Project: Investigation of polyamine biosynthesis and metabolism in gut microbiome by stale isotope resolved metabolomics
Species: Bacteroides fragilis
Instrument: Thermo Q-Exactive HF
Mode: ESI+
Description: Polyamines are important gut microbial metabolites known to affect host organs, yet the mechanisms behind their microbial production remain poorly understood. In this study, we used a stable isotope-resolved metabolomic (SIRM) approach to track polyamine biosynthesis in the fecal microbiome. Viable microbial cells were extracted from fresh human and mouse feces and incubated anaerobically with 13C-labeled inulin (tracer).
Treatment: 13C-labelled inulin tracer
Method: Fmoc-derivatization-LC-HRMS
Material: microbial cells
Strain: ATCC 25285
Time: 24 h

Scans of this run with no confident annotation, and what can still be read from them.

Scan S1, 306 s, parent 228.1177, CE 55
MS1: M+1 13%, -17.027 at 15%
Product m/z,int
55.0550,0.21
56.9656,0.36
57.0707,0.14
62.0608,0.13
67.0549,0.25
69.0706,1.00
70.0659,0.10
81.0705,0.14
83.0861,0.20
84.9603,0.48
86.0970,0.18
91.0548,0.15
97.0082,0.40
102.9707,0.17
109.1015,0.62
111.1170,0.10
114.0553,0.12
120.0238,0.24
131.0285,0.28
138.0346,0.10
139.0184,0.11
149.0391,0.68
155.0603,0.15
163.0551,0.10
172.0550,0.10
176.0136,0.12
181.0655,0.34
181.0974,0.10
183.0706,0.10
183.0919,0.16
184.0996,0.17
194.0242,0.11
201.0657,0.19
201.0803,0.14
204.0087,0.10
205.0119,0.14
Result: Low-mass fragments fit 111.1170 C8H15+, 109.1015 C8H13+, 91.0548 C7H7+, 86.0970 C5H12N+, 83.0861 C6H11+, 81.0705 C6H9+, 70.0659 C4H8N+, 69.0706 C5H9+, 67.0549 C5H7+. Formula: undetermined. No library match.

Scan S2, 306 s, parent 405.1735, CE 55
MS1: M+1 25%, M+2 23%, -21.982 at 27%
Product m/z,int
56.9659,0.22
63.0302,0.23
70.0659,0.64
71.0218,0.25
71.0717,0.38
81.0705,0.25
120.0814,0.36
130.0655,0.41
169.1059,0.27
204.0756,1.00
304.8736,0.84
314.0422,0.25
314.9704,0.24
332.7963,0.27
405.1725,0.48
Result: Low-mass fragments fit 130.0655 C9H8N+, 120.0814 C8H10N+, 81.0705 C6H9+, 70.0659 C4H8N+. Formula: undetermined. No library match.

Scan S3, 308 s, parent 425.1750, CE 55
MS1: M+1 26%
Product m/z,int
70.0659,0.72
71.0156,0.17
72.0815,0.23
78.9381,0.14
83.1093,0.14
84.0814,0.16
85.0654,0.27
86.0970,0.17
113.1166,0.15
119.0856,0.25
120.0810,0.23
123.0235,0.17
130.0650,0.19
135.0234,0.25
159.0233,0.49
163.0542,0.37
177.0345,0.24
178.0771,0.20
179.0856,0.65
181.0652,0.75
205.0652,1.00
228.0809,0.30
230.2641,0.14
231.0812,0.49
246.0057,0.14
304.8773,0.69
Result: Low-mass fragments fit 120.0810 C8H10N+, 119.0856 C9H11+, 86.0970 C5H12N+, 85.0654 C5H9O+, 84.0814 C5H10N+, 72.0815 C4H10N+, 70.0659 C4H8N+. Formula: undetermined. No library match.

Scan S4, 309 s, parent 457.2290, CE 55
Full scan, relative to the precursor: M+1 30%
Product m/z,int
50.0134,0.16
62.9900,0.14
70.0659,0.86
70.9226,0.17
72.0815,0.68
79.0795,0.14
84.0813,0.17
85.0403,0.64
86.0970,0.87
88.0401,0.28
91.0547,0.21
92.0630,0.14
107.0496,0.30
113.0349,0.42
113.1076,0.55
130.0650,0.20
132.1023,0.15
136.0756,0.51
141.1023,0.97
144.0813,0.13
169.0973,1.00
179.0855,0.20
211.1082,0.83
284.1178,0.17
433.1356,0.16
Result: Low-mass fragments fit 144.0813 C10H10N+, 132.1023 C6H14NO2+, 113.1076 C6H13N2+, 113.0349 C4H5N2O2+, 107.0496 C7H7O+, 91.0547 C7H7+, 88.0401 C3H6NO2+, 86.0970 C5H12N+, 85.0403 C3H5N2O+, 84.0813 C5H10N+, 72.0815 C4H10N+, 70.0659 C4H8N+. Formula: undetermined. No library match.

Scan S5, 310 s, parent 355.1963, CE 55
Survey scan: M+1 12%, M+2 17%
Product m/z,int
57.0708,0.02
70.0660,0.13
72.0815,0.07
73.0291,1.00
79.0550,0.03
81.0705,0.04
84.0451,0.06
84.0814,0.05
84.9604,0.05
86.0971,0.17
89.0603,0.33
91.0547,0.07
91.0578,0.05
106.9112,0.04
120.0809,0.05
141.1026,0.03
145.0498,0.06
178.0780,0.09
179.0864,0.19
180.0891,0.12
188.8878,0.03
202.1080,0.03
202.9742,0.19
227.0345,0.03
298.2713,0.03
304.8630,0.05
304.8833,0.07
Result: Low-mass fragments fit 91.0547 C7H7+, 89.0603 C4H9O2+, 86.0971 C5H12N+, 84.0814 C5H10N+, 84.0451 C4H6NO+, 73.0291 C3H5O2+, 72.0815 C4H10N+. Formula: undetermined. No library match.

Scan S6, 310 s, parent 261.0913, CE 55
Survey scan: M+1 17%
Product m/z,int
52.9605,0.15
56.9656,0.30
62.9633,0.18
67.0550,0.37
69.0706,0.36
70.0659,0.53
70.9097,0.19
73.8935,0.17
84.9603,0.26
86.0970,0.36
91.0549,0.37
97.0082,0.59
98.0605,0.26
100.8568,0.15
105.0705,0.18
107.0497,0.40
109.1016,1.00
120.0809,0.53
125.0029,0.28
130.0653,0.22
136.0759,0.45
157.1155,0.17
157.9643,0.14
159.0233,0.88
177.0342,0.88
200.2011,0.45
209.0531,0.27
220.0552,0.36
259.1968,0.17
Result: Low-mass fragments fit 136.0759 C8H10NO+, 130.0653 C9H8N+, 120.0809 C8H10N+, 109.1016 C8H13+, 107.0497 C7H7O+, 105.0705 C8H9+, 98.0605 C5H8NO+, 91.0549 C7H7+, 86.0970 C5H12N+, 70.0659 C4H8N+, 69.0706 C5H9+. Formula: undetermined. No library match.

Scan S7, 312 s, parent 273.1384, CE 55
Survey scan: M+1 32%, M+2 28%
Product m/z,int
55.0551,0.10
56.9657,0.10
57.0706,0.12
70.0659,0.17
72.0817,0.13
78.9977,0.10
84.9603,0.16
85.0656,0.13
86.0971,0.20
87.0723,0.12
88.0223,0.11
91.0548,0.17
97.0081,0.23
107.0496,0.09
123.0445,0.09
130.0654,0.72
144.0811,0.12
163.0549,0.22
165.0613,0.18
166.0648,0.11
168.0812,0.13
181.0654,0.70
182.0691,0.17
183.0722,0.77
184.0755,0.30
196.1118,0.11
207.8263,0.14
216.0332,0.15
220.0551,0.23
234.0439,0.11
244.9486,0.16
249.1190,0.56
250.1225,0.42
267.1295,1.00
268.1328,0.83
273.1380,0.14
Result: Low-mass fragments fit 144.0811 C10H10N+, 130.0654 C9H8N+, 123.0445 C7H7O2+, 107.0496 C7H7O+, 91.0548 C7H7+, 86.0971 C5H12N+, 85.0656 C5H9O+. Formula: undetermined. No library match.

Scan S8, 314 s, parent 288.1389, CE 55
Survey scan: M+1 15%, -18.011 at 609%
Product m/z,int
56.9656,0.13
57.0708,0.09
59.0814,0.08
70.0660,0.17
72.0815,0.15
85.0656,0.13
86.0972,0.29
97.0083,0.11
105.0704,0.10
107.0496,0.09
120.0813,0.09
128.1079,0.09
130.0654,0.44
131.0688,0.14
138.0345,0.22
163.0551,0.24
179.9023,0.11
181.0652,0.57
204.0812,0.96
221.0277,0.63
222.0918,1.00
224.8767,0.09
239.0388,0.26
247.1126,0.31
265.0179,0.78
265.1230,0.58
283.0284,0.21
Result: Low-mass fragments fit 163.0551 C13H7+, 130.0654 C9H8N+, 128.1079 C7H14NO+, 120.0813 C8H10N+, 107.0496 C7H7O+, 105.0704 C8H9+, 86.0972 C5H12N+, 85.0656 C5H9O+, 72.0815 C4H10N+. Formula: undetermined. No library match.

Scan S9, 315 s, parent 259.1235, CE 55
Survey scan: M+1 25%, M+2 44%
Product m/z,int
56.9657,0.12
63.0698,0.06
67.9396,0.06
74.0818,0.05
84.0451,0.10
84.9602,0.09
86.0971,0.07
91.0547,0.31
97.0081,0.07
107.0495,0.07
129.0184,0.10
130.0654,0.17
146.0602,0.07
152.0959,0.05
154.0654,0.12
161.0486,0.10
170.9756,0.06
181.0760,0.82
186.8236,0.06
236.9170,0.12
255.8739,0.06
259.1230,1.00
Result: Low-mass fragments fit 91.0547 C7H7+, 86.0971 C5H12N+, 84.0451 C4H6NO+. Formula: undetermined. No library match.

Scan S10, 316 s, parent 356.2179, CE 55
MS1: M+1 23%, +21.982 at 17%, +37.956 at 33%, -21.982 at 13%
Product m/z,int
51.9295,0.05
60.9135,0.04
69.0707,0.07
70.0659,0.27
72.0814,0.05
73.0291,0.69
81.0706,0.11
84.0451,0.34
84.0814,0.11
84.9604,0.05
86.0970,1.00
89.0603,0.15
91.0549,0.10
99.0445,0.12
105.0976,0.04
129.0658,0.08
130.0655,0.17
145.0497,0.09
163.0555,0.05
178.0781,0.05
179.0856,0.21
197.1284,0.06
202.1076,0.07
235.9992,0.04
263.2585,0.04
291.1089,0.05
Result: Ranked ion formulas (unconfirmed): C17H30N3O5+ 0.72. Top candidate: [M+H]+ of C17H29N3O5. Assuming C17H30N3O5+: fragments: 202.1076 C9H16NO4+, 197.1284 C10H17N2O2+, 179.0856 C14H11+, 163.0555 C13H7+, 145.0497 C6H9O4+, 130.0655 C9H8N+, 129.0658 C5H9N2O2+, 99.0445 C5H7O2+, 91.0549 C7H7+, 86.0970 C5H12N+, 84.0814 C5H10N+, 84.0451 C4H6NO+, 81.0706 C6H9+, 73.0291 C3H5O2+, 72.0814 C4H10N+, 70.0659 C4H8N+, 69.0707 C5H9+. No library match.

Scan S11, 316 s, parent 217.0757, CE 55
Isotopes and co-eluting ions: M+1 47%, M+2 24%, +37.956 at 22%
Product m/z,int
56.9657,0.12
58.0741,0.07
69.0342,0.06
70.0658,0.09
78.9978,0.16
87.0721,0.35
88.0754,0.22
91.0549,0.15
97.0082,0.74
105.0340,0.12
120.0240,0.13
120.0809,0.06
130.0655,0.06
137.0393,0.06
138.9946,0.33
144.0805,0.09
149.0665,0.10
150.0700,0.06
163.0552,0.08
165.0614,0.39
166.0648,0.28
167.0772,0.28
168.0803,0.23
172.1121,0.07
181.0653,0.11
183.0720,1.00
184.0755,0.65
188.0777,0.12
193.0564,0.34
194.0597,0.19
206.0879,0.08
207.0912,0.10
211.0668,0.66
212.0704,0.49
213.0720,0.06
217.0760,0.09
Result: Low-mass fragments fit 163.0552 C13H7+, 120.0809 C8H10N+, 91.0549 C7H7+, 70.0658 C4H8N+, 69.0342 C4H5O+. Formula: undetermined. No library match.

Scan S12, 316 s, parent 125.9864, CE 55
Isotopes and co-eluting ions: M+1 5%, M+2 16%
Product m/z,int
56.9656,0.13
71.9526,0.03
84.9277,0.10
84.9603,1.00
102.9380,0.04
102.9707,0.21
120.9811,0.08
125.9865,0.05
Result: Likely calcium adduct ion: CaC3H4NO2+.

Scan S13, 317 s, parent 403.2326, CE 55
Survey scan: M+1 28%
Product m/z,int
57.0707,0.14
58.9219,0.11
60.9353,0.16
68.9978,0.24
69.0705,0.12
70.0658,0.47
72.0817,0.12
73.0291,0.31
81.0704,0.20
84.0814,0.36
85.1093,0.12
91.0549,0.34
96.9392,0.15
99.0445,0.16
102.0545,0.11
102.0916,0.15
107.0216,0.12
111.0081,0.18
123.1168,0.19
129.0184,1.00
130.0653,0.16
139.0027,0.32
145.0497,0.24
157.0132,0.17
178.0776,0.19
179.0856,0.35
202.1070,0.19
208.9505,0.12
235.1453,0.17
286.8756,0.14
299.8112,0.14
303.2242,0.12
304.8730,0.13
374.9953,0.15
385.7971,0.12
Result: Low-mass fragments fit 130.0653 C9H8N+, 111.0081 C5H3O3+, 102.0916 C5H12NO+, 99.0445 C5H7O2+, 91.0549 C7H7+, 84.0814 C5H10N+, 81.0704 C6H9+, 73.0291 C3H5O2+, 70.0658 C4H8N+, 69.0705 C5H9+. Formula: undetermined. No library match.

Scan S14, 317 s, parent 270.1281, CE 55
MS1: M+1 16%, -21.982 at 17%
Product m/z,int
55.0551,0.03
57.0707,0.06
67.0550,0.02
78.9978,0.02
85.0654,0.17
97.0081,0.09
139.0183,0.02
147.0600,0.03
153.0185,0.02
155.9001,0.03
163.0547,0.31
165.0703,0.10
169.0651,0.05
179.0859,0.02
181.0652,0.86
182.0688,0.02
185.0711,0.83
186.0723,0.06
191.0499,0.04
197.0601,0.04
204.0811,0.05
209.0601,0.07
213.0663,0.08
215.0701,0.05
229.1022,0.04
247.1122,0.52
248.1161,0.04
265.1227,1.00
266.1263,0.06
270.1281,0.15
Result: Likely calcium adduct ion: CaC14H20N3+.

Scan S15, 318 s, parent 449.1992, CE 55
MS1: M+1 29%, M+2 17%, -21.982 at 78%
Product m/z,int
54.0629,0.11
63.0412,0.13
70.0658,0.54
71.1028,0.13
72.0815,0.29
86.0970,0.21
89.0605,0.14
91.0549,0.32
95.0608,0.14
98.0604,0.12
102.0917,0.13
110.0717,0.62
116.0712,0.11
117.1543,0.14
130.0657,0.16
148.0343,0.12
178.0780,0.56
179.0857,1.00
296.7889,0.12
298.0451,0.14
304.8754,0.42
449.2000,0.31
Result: Low-mass fragments fit 130.0657 C9H8N+, 116.0712 C5H10NO2+, 110.0717 C5H8N3+, 102.0917 C5H12NO+, 98.0604 C5H8NO+, 95.0608 C5H7N2+, 91.0549 C7H7+, 89.0605 C4H9O2+, 86.0970 C5H12N+, 72.0815 C4H10N+, 70.0658 C4H8N+. Formula: undetermined. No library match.

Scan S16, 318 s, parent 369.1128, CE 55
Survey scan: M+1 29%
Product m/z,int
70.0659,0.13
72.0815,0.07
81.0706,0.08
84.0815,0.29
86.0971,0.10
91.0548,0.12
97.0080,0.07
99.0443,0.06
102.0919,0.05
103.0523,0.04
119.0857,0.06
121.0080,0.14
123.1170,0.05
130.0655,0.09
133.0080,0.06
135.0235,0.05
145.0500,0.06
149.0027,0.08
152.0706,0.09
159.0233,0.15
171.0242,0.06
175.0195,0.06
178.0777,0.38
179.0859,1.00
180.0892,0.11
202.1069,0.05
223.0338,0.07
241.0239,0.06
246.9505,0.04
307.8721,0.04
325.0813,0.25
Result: Low-mass fragments fit 145.0500 C6H9O4+, 130.0655 C9H8N+, 119.0857 C9H11+, 102.0919 C5H12NO+, 99.0443 C5H7O2+, 91.0548 C7H7+, 86.0971 C5H12N+, 84.0815 C5H10N+, 81.0706 C6H9+, 72.0815 C4H10N+, 70.0659 C4H8N+. Formula: undetermined. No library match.
